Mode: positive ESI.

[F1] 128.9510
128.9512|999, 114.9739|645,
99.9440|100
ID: Ion formula probably C2H3Cl2O2+. This scan alone may not settle the call. Elutes at 10.7 min.

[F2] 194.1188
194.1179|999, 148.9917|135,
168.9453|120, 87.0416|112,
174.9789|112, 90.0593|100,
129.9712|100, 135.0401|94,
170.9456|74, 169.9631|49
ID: Ion formula probably C11H16NO2+. This scan alone may not settle the call. Elutes at 11.3 min.

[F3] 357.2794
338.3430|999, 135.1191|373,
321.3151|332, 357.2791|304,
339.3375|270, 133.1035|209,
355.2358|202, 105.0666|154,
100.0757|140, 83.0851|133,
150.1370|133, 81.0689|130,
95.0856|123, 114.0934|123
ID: Ion formula C24H37O2+; adduct and structure open. This scan alone may not settle the call. Some main peaks are unassigned, so the spectrum may be mixed. Elutes at 11.9 min.

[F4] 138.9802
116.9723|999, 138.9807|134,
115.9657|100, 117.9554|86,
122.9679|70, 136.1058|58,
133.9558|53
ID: Likely inorganic or metal-containing ion. (p = 0.80). Elutes at 12.9 min.

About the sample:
Organism: Homo sapiens
Acquired on: maXis
Study design: Stool or swab samples from American Gut Project participants were compared by dietary plant diversity: people eating more than 30 types of plants per week versus fewer than 10. Untargeted LC-MS data were processed with MZmine for feature-based molecular networking.
Run details: method: maXis QTOF LC-MS
Data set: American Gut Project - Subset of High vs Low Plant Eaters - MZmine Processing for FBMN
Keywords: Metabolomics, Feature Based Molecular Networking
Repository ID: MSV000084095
